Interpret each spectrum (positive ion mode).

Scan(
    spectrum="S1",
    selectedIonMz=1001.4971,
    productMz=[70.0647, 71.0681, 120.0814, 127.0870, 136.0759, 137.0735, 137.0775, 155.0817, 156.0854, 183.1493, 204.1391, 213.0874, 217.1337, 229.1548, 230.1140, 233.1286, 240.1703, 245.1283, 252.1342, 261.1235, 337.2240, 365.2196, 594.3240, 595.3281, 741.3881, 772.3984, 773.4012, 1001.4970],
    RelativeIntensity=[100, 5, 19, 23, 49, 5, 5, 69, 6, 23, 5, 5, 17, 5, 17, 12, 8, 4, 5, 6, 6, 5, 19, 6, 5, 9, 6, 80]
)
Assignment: Small ions: 155.0817 C7H11N2O2+, 136.0759 C8H10NO+, 127.0870 C6H11N2O+, 120.0814 C8H10N+, 70.0647 C4H8N+. Often a marker: 136.0759 (tyrosine immonium), 120.0814 (phenylalanine immonium), 70.0647 (proline immonium); isomers are possible. Retention time: 9.3 min.

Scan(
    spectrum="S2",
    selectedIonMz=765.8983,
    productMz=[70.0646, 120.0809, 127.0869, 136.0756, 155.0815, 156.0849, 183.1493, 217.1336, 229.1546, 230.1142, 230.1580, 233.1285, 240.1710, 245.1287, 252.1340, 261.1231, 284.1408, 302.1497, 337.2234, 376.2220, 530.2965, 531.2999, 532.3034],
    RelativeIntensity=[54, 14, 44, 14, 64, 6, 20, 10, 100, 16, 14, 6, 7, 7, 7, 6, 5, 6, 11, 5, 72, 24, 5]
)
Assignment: Small ions: 155.0815 C7H11N2O2+, 136.0756 C8H10NO+, 127.0869 C6H11N2O+, 120.0809 C8H10N+. Retention time: 9.3 min.

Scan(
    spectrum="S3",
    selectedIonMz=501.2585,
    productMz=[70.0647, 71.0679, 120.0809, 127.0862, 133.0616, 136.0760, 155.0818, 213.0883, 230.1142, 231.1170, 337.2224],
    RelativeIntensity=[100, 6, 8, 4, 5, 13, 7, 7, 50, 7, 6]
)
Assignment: Small ions: 155.0818 C7H11N2O2+, 136.0760 C8H10NO+, 120.0809 C8H10N+, 70.0647 C4H8N+. Often a marker: 70.0647 (proline immonium); isomers are possible. Retention time: 9.3 min.

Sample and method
Sample origin: Pseudomonas aeruginosa
Acquired on: timsTOF Pro
Material: bacterial cell pellet
Extract: methanol
Strain: isolate MHH17704
Medium: LB medium
Time: grown to OD600 about 2
Method: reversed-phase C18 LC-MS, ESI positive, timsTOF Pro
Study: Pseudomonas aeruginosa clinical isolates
Tags: Pseudomonas aeruginosa
